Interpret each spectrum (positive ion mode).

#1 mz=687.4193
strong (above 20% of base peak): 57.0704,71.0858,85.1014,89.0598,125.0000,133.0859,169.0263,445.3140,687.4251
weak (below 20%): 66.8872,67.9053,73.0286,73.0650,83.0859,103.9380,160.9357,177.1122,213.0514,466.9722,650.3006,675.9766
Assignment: Small ions: 133.0859 C6H13O3+, 89.0598 C4H9O2+, 85.1014 C6H13+, 83.0859 C6H11+, 73.0650 C4H9O+, 73.0286 C3H5O2+, 71.0858 C5H11+, 57.0704 C4H9+. RT = 7.8 min

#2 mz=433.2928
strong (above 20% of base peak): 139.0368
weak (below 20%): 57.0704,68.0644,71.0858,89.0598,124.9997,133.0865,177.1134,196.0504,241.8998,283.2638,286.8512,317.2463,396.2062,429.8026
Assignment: Formula candidates: C24H42NaO5+, score 0.30. Small ions: 133.0865 C6H13O3+, 89.0598 C4H9O2+. RT = 8.3 min

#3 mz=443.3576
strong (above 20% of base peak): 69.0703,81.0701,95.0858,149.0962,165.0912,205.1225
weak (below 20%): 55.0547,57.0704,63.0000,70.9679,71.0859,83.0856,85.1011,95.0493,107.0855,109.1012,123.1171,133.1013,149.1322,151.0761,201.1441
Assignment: Formula candidates: C23H47N4O4+, score 0.10. Small ions: 151.0761 C9H11O2+, 149.1322 C11H17+, 149.0962 C10H13O+, 133.1013 C10H13+, 123.1171 C9H15+, 109.1012 C8H13+, 107.0855 C8H11+, 95.0858 C7H11+, 95.0493 C6H7O+, 85.1011 C6H13+, 83.0856 C6H11+, 81.0701 C6H9+, 71.0859 C5H11+, 69.0703 C5H9+, 57.0704 C4H9+, 55.0547 C4H7+. RT = 8.5 min

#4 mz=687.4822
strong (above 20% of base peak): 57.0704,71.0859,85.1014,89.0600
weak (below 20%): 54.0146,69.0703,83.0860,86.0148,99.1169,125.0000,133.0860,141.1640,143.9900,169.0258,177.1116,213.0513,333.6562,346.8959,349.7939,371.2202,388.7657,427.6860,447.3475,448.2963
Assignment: Formula candidates: C33H73N2O8P2+, score 0.33. Small ions: 141.1640 C10H21+, 133.0860 C6H13O3+, 99.1169 C7H15+, 89.0600 C4H9O2+, 85.1014 C6H13+, 83.0860 C6H11+, 71.0859 C5H11+, 57.0704 C4H9+. RT = 8.3 min

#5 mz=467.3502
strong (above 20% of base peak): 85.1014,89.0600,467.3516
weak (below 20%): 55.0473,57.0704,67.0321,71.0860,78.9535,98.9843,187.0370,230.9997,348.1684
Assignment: Ion formula probably C24H52O6P+. Estimated probability 0.54. RT = 8.5 min.
Candidates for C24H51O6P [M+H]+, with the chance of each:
- bis(2-decoxyethyl) hydrogen phosphate, CCCCCCCCCCOCCOP(=O)(O)OCCOCCCCCCCCCC 30%
- other 70%
Peak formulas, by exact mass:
- m/z 57.0704 C4H9+
- m/z 71.0860 C5H11+
- m/z 85.1014 C6H13+
- m/z 98.9843 H4O4P+
- m/z 187.0370 C4H12O6P+
- m/z 467.3516 C24H52O6P+ (precursor)

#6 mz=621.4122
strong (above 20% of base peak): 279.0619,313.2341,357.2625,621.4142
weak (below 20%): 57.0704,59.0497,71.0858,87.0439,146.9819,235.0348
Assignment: Ion formula probably C30H63NaO9P+. Estimated probability 0.68. RT = 8.4 min.
Peak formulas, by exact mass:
- m/z 57.0704 C4H9+
- m/z 59.0497 C3H7O+
- m/z 71.0858 C5H11+
- m/z 87.0439 C4H7O2+
- m/z 146.9819 C2H5NaO4P+
- m/z 235.0348 C6H13NaO6P+
- m/z 313.2341 C16H34NaO4+
- m/z 621.4142 C30H63NaO9P+ (precursor)

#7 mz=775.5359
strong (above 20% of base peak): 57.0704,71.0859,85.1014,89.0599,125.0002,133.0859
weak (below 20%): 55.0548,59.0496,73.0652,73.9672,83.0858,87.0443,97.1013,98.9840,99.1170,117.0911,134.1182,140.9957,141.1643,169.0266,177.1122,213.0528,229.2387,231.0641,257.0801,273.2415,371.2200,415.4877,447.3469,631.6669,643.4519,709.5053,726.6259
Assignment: Small ions: 141.1643 C10H21+, 133.0859 C6H13O3+, 117.0911 C6H13O2+, 99.1170 C7H15+, 89.0599 C4H9O2+, 85.1014 C6H13+, 83.0858 C6H11+, 71.0859 C5H11+, 59.0496 C3H7O+, 57.0704 C4H9+. RT = 8.3 min

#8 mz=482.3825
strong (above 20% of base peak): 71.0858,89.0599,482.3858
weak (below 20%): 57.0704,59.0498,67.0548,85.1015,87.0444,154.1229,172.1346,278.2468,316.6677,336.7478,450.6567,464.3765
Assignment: Ion formula probably C28H52NO5+. A better scan would help confirm this. Estimated probability 0.87. RT = 8.1 min.
Peak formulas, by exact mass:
- m/z 57.0704 C4H9+
- m/z 59.0498 C3H7O+
- m/z 67.0548 C5H7+
- m/z 71.0858 C5H11+
- m/z 85.1015 C6H13+
- m/z 87.0444 C4H7O2+
- m/z 154.1229 C9H16NO+
- m/z 482.3858 C28H52NO5+ (precursor)

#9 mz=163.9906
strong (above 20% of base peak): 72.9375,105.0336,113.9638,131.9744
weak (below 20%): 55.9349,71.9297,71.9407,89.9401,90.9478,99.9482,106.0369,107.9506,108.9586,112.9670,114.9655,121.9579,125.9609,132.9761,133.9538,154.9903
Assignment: Likely inorganic or metal-containing ion. Estimated probability 0.80. RT = 8.4 min

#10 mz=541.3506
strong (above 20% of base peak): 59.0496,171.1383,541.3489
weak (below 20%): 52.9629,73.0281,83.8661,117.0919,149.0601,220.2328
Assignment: Formula candidates: C33H49O6+, score 0.23; C26H54O9P+, score 0.13. Small ions: 171.1383 C10H19O2+, 73.0281 C3H5O2+, 59.0496 C3H7O+. RT = 8.6 min

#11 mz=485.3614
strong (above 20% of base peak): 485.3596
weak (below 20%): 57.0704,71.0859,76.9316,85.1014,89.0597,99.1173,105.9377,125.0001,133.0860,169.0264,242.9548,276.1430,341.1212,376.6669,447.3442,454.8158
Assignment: Small ions: 133.0860 C6H13O3+, 99.1173 C7H15+, 89.0597 C4H9O2+, 85.1014 C6H13+, 71.0859 C5H11+, 57.0704 C4H9+. RT = 8.1 min

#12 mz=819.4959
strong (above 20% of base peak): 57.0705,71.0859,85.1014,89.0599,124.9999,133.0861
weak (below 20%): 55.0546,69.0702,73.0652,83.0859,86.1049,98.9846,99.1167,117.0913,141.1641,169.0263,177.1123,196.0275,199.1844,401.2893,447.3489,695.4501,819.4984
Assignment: Small ions: 141.1641 C10H21+, 133.0861 C6H13O3+, 117.0913 C6H13O2+, 89.0599 C4H9O2+, 85.1014 C6H13+, 83.0859 C6H11+, 73.0652 C4H9O+, 71.0859 C5H11+, 57.0705 C4H9+. RT = 8.2 min

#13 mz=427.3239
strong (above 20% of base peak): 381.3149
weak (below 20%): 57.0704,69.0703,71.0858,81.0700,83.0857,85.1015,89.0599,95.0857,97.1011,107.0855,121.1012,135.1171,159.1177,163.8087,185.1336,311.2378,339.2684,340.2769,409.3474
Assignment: Small ions: 135.1171 C10H15+, 121.1012 C9H13+, 107.0855 C8H11+, 97.1011 C7H13+, 95.0857 C7H11+, 89.0599 C4H9O2+, 85.1015 C6H13+, 83.0857 C6H11+, 81.0700 C6H9+, 71.0858 C5H11+, 69.0703 C5H9+, 57.0704 C4H9+. RT = 7.9 min

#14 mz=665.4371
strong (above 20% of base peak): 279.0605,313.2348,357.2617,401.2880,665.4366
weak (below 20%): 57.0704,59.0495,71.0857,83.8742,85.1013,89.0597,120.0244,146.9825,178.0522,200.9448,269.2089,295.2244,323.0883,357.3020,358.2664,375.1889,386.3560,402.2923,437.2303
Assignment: Small ions: 71.0857 C5H11+, 57.0704 C4H9+. RT = 8.3 min

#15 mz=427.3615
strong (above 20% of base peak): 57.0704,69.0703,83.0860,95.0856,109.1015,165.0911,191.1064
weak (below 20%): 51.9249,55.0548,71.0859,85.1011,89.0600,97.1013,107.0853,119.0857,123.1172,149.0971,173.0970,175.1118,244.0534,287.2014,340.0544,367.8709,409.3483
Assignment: Small ions: 123.1172 C9H15+, 119.0857 C9H11+, 109.1015 C8H13+, 107.0853 C8H11+, 97.1013 C7H13+, 95.0856 C7H11+, 89.0600 C4H9O2+, 85.1011 C6H13+, 83.0860 C6H11+, 71.0859 C5H11+, 69.0703 C5H9+, 57.0704 C4H9+, 55.0548 C4H7+. RT = 8.4 min

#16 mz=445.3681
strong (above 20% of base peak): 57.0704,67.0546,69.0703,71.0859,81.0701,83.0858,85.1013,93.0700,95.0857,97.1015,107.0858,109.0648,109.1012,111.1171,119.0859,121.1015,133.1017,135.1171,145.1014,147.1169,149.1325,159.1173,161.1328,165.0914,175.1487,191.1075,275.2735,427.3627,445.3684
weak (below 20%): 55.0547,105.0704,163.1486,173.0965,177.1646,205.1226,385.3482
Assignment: Ion formula probably C29H49O3+. Estimated probability 0.80. RT = 8.3 min.
Peak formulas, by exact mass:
- m/z 55.0547 C4H7+
- m/z 57.0704 C4H9+
- m/z 67.0546 C5H7+
- m/z 69.0703 C5H9+
- m/z 71.0859 C5H11+
- m/z 81.0701 C6H9+
- m/z 83.0858 C6H11+
- m/z 85.1013 C6H13+
- m/z 93.0700 C7H9+
- m/z 95.0857 C7H11+
- m/z 97.1015 C7H13+
- m/z 105.0704 C8H9+
- m/z 107.0858 C8H11+
- m/z 109.0648 C7H9O+
- m/z 109.1012 C8H13+
- m/z 111.1171 C8H15+
- m/z 119.0859 C9H11+
- m/z 121.1015 C9H13+
- m/z 133.1017 C10H13+
- m/z 135.1171 C10H15+
- m/z 145.1014 C11H13+
- m/z 147.1169 C11H15+
- m/z 149.1325 C11H17+
- m/z 159.1173 C12H15+
- m/z 161.1328 C12H17+
- m/z 163.1486 C12H19+
- m/z 165.0914 C10H13O2+
- m/z 173.0965 C12H13O+
- m/z 175.1487 C13H19+
- m/z 177.1646 C13H21+
- m/z 191.1075 C12H15O2+
- m/z 205.1226 C13H17O2+
- m/z 275.2735 C20H35+ (C9H14O3 lost)
- m/z 385.3482 C27H45O+ (C2H4O2 lost)
- m/z 445.3684 C29H49O3+ (precursor)

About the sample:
Source: Homo sapiens
Acquired on: Q Exactive
Sample metadata: extract: 50% methanol; material: feces; method: C18 RP-UHPLC Q Exactive positive; swab type: S2
Dataset: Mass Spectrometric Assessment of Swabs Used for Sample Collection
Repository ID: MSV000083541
